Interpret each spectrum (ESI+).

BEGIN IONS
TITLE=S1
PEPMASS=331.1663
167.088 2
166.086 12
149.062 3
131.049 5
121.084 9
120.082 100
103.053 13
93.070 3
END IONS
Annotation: Likely formula C9H11NO2 ([2M+H]+, ion C18H23N2O4+). This ion alone may not settle the call. RT 0.6 min.
Annotated peaks: 166.086 C9H12NO2+; 131.049 C9H7O+; 120.082 C8H10N+; 103.053 C8H7+

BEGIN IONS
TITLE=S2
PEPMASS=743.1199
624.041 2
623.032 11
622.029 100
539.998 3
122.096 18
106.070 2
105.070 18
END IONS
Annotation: Fragments with one fitting formula: 122.096 C8H12N+, 105.070 C8H9+. No confident formula. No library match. RT 0.8 min.

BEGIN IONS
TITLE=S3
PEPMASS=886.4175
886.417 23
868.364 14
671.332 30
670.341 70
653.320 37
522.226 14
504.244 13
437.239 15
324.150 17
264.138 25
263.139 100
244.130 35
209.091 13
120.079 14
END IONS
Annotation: Tentative composition C37H60N9O16+. This ion alone may not settle the call. RT 2.8 min.
Annotated peaks: 886.417 C37H60N9O16+ precursor; 653.320 C22H49N6O16+; 324.150 C22H18N3+; 264.138 C18H18NO+; 263.139 C14H19N2O3+; 209.091 C8H11N5O2+•

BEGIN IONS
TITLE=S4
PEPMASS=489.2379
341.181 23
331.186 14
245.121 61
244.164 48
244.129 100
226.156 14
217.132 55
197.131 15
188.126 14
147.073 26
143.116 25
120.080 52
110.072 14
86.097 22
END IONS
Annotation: Possibly a dimer of the ion at 245.121. Fragments with one fitting formula: 110.072 C5H8N3+. No confident formula. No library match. RT 2.9 min.

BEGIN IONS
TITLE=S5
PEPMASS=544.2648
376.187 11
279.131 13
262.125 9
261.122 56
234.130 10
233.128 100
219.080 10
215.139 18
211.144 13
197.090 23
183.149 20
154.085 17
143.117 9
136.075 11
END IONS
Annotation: No confident formula. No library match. RT 3.0 min.

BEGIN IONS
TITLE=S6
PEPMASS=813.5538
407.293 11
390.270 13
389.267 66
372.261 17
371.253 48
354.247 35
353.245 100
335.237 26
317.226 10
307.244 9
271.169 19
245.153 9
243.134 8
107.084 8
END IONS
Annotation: Tentative composition C48H77O10+. This ion alone may not settle the call. RT 4.9 min.

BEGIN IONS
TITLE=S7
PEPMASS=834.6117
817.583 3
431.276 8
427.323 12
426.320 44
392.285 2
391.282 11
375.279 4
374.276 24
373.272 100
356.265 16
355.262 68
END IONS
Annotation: Ion formula C48H84NO10+; adduct and structure open. RT 5.2 min.

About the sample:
Acquired on: maXis
Run details: setting: bioreactor; treatment: Cholic acid; time: 24 h
Study: Bile Acid Bioreactor Samples
Accession: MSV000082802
